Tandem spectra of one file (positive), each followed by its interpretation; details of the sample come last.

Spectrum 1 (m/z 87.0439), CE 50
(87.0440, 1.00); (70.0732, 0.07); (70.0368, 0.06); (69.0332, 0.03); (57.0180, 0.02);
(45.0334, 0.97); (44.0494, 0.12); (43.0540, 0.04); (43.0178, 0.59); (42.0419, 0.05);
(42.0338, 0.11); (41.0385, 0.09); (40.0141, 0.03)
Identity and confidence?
Ion formula C4H7O2+; adduct and structure open. RT 7.6 min.
Structure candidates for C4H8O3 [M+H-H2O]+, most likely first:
3-hydroxybutyric acid, CC(O)CC(=O)O (0.22)
something else (0.78)
Peaks:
41.0385 = C3H5+ (CH2O2 lost)
43.0178 = C2H3O+ (C2H4O lost)
45.0334 = C2H5O+ (C2H2O lost)
87.0440 = C4H7O2+ (precursor)

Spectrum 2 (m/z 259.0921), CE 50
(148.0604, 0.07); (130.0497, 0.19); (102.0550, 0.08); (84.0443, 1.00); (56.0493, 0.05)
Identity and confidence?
[M+H-H2O]+ of C10H16N2O7; a weak lead is Glu-glu, NC(CCC(=O)O)C(=O)NC(CCC(=O)O)C(=O)O or something close to it. RT 7.6 min.
Structure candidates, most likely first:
Glu-glu, NC(CCC(=O)O)C(=O)NC(CCC(=O)O)C(=O)O as [M+H-H2O]+ (0.33)
PyroGlu-Glu, O=C(O)CCC(NC(=O)C1CCC(=O)N1)C(=O)O as [M+H]+ (0.17)
.gamma.-Glutamyl-L-glutamic Acid, NC(CCC(=O)NC(CCC(=O)O)C(=O)O)C(=O)O as [M+H-H2O]+ (0.08)
something else (0.42)
Peaks:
56.0493 = C3H6N+
84.0443 = C4H6NO+ (C6H9NO5 lost)
102.0550 = C4H8NO2+ (C6H7NO4 lost)
130.0497 = C5H8NO3+ (C5H7NO3 lost)
148.0604 = C5H10NO4+ (C5H5NO2 lost)

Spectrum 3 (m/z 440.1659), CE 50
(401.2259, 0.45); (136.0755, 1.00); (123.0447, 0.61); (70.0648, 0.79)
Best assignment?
Best ion formula, uncertain: C19H26N3O9+. This scan alone may not settle the call. RT 7.6 min.
Peaks:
70.0648 = C4H8N+
123.0447 = C7H7O2+
136.0755 = C8H10NO+

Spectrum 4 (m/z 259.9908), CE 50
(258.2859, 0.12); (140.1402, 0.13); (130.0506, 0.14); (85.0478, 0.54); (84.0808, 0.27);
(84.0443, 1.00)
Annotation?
No formula scored well. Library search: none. RT 7.6 min.

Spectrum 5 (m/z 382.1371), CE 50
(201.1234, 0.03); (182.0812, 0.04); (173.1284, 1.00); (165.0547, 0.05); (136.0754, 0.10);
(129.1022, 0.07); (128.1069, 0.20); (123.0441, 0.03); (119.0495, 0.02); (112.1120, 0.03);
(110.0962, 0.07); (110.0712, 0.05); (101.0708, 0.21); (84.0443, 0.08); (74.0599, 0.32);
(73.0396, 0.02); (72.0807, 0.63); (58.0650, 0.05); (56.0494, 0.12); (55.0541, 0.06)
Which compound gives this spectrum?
[M+K]+ of C15H25N3O6; a weak lead is Pro-Val-Glu, CC(C)C(NC(=O)C1CCCN1)C(=O)NC(CCC(=O)O)C(=O)O or something close to it. This ion alone may not settle the call. The spectrum may be mixed. RT 7.6 min.
Peaks:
55.0541 = C4H7+
56.0494 = C3H6N+
58.0650 = C3H8N+
72.0807 = C4H10N+
74.0599 = C3H8NO+
84.0443 = C4H6NO+
101.0708 = C4H9N2O+
110.0712 = C5H8N3+
110.0962 = C7H12N+
128.1069 = C7H14NO+
129.1022 = C6H13N2O+
136.0754 = C8H10NO+
165.0547 = C9H9O3+
173.1284 = C8H17N2O2+

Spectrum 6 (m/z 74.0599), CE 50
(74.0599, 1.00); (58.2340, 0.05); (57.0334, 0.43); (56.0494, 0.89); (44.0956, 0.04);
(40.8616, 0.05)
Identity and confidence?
C3H8NO+; most likely C3H7NO as [M+H]+. No structure assigned. RT 7.6 min.
Structure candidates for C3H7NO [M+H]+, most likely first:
Aminoacetone, CC(=O)CN (0.39)
Propanamide, CCC(N)=O (0.09)
2-aminoprop-2-en-1-ol, C=C(N)CO (0.03)
something else (0.49)
Peaks:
56.0494 = C3H6N+ (H2O lost)
57.0334 = C3H5O+ (NH3 lost)
74.0599 = C3H8NO+ (precursor)

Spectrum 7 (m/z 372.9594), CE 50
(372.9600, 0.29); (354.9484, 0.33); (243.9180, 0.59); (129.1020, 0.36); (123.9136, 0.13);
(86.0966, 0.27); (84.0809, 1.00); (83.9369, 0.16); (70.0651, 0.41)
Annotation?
Losses from the precursor: H2O to 354.9484, C5H7NO3 to 243.9180. Fragments with one fitting formula: 129.1020 C6H13N2O+, 86.0966 C5H12N+, 84.0809 C5H10N+, 70.0651 C4H8N+. Commonly read as 86.0966 (leucine or isoleucine immonium), 84.0809 (lysine or pipecolate immonium), 70.0651 (proline immonium), though other structures fit. No formula scored well. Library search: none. RT 7.6 min.

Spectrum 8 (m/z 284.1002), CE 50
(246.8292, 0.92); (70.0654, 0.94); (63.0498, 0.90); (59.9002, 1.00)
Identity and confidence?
Ion formula C10H19KN3O4+; adduct and structure open. This ion alone may not settle the call. Some main peaks are unassigned, so the spectrum may be mixed. RT 7.6 min.

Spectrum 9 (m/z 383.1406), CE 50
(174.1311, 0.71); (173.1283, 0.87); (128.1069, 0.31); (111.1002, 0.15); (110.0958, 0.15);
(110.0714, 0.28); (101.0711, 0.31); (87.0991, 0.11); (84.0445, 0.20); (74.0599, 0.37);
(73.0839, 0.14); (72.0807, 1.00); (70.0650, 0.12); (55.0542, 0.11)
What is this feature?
Fragments with one fitting formula: 173.1283 C8H17N2O2+, 128.1069 C7H14NO+, 110.0714 C5H8N3+, 101.0711 C4H9N2O+, 84.0445 C4H6NO+, 74.0599 C3H8NO+, 72.0807 C4H10N+, 70.0650 C4H8N+, 55.0542 C4H7+. Commonly read as 110.0714 (histidine immonium), 84.0445 (glutamate or glutamine fragment), though other structures fit. No formula scored well. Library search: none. The spectrum may be mixed. RT 7.6 min.

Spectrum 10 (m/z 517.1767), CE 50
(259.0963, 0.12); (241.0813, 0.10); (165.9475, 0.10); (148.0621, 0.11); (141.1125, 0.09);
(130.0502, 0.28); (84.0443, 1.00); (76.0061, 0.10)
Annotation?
Best ion formula, uncertain: C20H29N4O12+. RT 7.6 min.
Structure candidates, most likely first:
PyroGlu-Glu, O=C(O)CCC(NC(=O)C1CCC(=O)N1)C(=O)O as [2M+H]+ (0.17)
O=C(O)CCC(NC(=O)C(CCC(=O)O)NC(=O)C(CCC(=O)O)NC(=O)C1CCC(=O)N1)C(=O)O as [M+H]+ (in silico) (0.10)
something else (0.73)
Peaks:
76.0061 = C4N2+•
84.0443 = C4H6NO+
130.0502 = C5H8NO3+
141.1125 = C6H13N4+
148.0621 = C8H8N2O+•
241.0813 = C10H13N2O5+
259.0963 = C15H15O4+

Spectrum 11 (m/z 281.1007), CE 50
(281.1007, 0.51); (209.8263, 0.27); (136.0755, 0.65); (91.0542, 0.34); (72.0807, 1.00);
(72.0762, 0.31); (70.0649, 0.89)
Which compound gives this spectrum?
C13H14N4NaO2+; most likely C13H14N4O2 as [M+Na]+. No structure assigned. This scan alone may not settle the call. RT 7.6 min.
Structure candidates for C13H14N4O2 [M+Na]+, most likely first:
1-[2-(dimethylamino)ethyl]chromeno[3,4-d]triazol-4-one, CN(C)CCn1nnc2c(=O)oc3ccccc3c21 (0.34)
something else (0.66)
Peaks:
70.0649 = C4H8N+
72.0807 = C4H10N+
91.0542 = C7H7+ (C6H7N4NaO2 lost)
136.0755 = C8H10NO+ (C5H4N3NaO lost)
281.1007 = C13H14N4NaO2+ (precursor)

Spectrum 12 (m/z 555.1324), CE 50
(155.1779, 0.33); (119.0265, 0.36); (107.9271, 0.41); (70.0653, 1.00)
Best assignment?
Best ion formula, uncertain: C20H28KN4O12+. This ion alone may not settle the call. RT 7.6 min.
Peaks:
70.0653 = C4H8N+
119.0265 = C6H8K+

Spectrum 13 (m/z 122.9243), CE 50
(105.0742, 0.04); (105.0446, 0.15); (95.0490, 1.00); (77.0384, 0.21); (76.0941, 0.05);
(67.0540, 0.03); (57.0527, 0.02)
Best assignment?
No formula scored well. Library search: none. The spectrum may be mixed. RT 7.6 min.

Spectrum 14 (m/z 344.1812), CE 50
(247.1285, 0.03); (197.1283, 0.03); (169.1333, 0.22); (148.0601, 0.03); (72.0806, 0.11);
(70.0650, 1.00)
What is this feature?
[M+H]+ of C15H25N3O6; probably Pro-Val-Glu, CC(C)C(NC(=O)C1CCCN1)C(=O)NC(CCC(=O)O)C(=O)O or a near isomer. RT 7.5 min.
Structure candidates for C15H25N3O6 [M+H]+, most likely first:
Pro-Val-Glu, CC(C)C(NC(=O)C1CCCN1)C(=O)NC(CCC(=O)O)C(=O)O (0.73)
something else (0.27)
Peaks:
70.0650 = C4H8N+
72.0806 = C4H10N+
169.1333 = C9H17N2O+ (C6H9NO5 lost)

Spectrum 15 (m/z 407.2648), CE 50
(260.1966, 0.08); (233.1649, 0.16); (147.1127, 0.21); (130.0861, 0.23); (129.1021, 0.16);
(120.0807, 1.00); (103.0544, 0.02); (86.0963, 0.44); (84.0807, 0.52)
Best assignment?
[M+H]+ of C21H34N4O4; a weak lead is phenylalanylleucyllysine, CC(C)CC(NC(=O)C(N)Cc1ccccc1)C(=O)NC(CCCCN)C(=O)O or something close to it. RT 7.6 min.
Structure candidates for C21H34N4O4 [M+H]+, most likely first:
phenylalanylleucyllysine, CC(C)CC(NC(=O)C(N)Cc1ccccc1)C(=O)NC(CCCCN)C(=O)O (0.68)
FIK, CCC(C)C(NC(=O)C(N)Cc1ccccc1)C(=O)NC(CCCCN)C(=O)O (0.04)
something else (0.28)
Peaks:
84.0807 = C5H10N+
86.0963 = C5H12N+
120.0807 = C8H10N+
129.1021 = C6H13N2O+
130.0861 = C6H12NO2+
147.1127 = C6H15N2O2+
233.1649 = C14H21N2O+ (C7H14N2O3 lost)
260.1966 = C12H26N3O3+ (C9H9NO lost)

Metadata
Species: Escherichia coli
Instrument: Thermo Orbitrap Exploris 240
Sample: time: 4 h; dose: 4x MIC; material: culture supernatant; strain: clinical isolate
Data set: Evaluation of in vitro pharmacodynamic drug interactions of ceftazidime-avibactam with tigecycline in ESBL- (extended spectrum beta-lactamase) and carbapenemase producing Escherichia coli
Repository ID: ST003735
